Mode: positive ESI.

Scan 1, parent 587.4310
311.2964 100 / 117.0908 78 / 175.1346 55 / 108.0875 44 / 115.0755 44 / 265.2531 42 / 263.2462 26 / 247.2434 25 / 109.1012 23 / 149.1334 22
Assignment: Best ion formula, uncertain: C36H59O6+. This scan alone may not settle the call. Elutes at 564 s.

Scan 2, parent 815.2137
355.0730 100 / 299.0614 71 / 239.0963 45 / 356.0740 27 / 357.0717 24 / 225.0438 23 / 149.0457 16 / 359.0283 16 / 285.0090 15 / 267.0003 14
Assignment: Likely siloxane background ion. Elutes at 565 s.

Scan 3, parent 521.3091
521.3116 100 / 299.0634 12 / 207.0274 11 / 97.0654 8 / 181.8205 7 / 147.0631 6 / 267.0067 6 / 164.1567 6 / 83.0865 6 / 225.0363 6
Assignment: Likely siloxane background ion. This scan alone may not settle the call. Elutes at 566 s.

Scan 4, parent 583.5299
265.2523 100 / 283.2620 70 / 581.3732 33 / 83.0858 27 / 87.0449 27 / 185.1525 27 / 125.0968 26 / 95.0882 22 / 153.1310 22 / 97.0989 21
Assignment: Composition C36H71O5+; not identified further. This scan alone may not settle the call. Elutes at 566 s.

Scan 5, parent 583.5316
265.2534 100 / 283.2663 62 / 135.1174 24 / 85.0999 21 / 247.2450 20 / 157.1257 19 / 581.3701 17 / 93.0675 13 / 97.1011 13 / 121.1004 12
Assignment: Composition C36H71O5+; not identified further. This scan alone may not settle the call. Elutes at 567 s.

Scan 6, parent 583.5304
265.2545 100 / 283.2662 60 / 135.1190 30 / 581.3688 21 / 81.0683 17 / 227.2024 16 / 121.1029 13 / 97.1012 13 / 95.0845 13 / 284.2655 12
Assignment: Best ion formula, uncertain: C36H71O5+. Some main peaks are unassigned, so the spectrum may be mixed. Elutes at 568 s.

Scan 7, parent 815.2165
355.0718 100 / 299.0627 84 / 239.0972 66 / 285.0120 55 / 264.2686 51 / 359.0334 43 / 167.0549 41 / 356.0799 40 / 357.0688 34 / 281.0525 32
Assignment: Formula: undetermined. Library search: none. Elutes at 568 s.

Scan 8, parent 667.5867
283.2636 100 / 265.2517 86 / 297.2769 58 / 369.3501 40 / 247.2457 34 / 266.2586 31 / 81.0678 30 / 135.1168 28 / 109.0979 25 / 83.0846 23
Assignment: Best ion formula, uncertain: C41H79O6+. This scan alone may not settle the call. Elutes at 568 s.

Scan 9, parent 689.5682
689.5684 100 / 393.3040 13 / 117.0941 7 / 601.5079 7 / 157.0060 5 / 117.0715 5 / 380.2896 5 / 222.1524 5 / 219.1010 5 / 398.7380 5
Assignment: Best ion formula, uncertain: C41H78NaO6+. This ion alone may not settle the call. Elutes at 569 s.

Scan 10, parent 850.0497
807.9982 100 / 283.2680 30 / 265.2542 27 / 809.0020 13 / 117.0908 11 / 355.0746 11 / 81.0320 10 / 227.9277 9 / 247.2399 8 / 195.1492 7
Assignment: Fragments with one fitting formula: 117.0908 C6H13O2+. Formula: undetermined. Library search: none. Elutes at 569 s.

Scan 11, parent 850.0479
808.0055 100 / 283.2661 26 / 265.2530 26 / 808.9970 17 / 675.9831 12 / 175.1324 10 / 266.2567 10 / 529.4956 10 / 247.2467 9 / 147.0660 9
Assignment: Formula: undetermined. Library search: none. Elutes at 570 s.

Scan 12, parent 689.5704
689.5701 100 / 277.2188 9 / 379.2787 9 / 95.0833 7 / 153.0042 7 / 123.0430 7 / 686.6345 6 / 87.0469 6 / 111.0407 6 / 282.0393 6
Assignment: Best ion formula, uncertain: C41H78NaO6+. This ion alone may not settle the call. Elutes at 570 s.

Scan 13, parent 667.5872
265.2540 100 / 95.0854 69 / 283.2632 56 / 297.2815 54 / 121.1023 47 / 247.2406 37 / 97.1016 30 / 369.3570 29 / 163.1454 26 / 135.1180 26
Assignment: Best ion formula, uncertain: C41H79O6+. This scan alone may not settle the call. Elutes at 570 s.

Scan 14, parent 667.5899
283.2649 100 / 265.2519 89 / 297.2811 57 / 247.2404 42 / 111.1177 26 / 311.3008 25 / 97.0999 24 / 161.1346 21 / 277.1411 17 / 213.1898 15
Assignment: Best ion formula, uncertain: C41H79O6+. Elutes at 571 s.

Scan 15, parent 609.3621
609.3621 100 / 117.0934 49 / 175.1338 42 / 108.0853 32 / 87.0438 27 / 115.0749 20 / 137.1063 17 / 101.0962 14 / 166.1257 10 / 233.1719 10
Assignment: Fragments with one fitting formula: 101.0962 C6H13O+, 87.0438 C4H7O2+. Formula: undetermined. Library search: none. Elutes at 571 s.

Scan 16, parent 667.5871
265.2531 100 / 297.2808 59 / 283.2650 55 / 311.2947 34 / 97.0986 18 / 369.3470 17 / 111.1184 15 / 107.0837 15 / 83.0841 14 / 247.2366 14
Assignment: Best ion formula, uncertain: C41H79O6+. This scan alone may not settle the call. Elutes at 572 s.

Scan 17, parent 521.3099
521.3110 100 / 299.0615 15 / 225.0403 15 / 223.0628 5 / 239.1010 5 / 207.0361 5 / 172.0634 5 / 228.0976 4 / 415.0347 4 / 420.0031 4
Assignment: Formula: undetermined. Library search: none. Elutes at 572 s.

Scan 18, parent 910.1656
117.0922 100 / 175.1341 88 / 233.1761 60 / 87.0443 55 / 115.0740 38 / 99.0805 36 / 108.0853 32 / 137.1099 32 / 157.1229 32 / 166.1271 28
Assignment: Fragments with one fitting formula: 157.1229 C9H17O2+, 99.0805 C6H11O+, 87.0443 C4H7O2+. Formula: undetermined. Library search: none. Elutes at 573 s.

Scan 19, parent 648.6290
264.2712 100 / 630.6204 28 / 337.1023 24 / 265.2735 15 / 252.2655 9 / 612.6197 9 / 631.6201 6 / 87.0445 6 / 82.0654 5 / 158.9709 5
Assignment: Composition C42H82NO3+; not identified further. This scan alone may not settle the call. Some main peaks are unassigned, so the spectrum may be mixed. Elutes at 574 s.

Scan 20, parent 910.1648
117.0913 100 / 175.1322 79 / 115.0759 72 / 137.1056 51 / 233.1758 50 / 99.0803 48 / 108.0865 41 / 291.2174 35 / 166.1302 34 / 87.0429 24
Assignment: Fragments with one fitting formula: 117.0913 C6H13O2+, 115.0759 C6H11O2+, 99.0803 C6H11O+. Formula: undetermined. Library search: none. Elutes at 574 s.

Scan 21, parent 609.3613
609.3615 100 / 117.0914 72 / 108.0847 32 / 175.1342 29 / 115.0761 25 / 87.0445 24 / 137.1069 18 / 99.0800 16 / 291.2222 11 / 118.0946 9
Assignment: Fragments with one fitting formula: 137.1069 C8H13N2+, 117.0914 C6H13O2+, 87.0445 C4H7O2+. Formula: undetermined. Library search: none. Elutes at 574 s.

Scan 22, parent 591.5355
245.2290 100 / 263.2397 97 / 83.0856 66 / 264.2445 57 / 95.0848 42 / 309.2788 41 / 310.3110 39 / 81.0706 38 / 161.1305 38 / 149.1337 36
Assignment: Fragments with one fitting formula: 83.0856 C6H11+. Formula: undetermined. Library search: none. Elutes at 576 s.

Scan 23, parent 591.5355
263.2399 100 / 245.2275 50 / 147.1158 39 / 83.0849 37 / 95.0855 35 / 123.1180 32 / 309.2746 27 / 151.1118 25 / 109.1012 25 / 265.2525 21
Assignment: Best ion formula, uncertain: C38H71O4+. Elutes at 577 s.

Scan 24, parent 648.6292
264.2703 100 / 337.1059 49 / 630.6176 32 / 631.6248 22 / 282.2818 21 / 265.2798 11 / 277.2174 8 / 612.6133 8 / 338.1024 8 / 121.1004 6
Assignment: Best ion formula, uncertain: C42H82NO3+. Elutes at 578 s.

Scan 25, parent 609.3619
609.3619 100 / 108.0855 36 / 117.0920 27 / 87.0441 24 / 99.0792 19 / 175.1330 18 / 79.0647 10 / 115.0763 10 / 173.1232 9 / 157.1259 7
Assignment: Fragments with one fitting formula: 87.0441 C4H7O2+. Formula: undetermined. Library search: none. Elutes at 579 s.

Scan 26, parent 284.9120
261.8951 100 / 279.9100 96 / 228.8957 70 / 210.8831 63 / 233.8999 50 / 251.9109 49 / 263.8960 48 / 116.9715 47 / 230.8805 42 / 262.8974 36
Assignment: Likely inorganic or metal-containing ion. Elutes at 579 s.

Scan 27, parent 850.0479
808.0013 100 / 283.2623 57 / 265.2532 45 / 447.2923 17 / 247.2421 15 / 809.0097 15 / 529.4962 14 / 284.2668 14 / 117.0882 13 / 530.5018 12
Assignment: Mass differences fit C3H6 to 808.0013. Formula: undetermined. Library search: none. Elutes at 580 s.

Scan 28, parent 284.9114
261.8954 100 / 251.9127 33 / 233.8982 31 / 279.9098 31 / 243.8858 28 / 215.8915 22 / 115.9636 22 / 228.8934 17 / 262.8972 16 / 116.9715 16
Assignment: Likely inorganic or metal-containing ion. Elutes at 580 s.

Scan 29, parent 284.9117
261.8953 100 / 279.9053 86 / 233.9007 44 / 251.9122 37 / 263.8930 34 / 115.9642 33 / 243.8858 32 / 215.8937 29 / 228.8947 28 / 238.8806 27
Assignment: Likely inorganic or metal-containing ion. Elutes at 581 s.

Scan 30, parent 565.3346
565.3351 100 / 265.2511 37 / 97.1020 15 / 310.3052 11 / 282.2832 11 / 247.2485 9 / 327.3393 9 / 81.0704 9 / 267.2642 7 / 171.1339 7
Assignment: Fragments with one fitting formula: 81.0704 C6H9+. Formula: undetermined. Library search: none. Elutes at 582 s.

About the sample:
Source: Homo sapiens
Instrument: maXis
Study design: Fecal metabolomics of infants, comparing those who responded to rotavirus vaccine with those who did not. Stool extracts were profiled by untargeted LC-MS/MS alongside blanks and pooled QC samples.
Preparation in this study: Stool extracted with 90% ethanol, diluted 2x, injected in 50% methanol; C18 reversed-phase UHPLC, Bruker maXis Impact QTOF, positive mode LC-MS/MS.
Sample metadata: extract: 90% ethanol; material: stool; treatment: antibiotic use: <6 months; cesarean delivery: No; clinical group: rotavirus vaccine non-responder
Dataset: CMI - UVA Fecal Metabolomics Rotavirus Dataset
Keywords: CMI, GNPS, Fecal, Metabolomics
Accession: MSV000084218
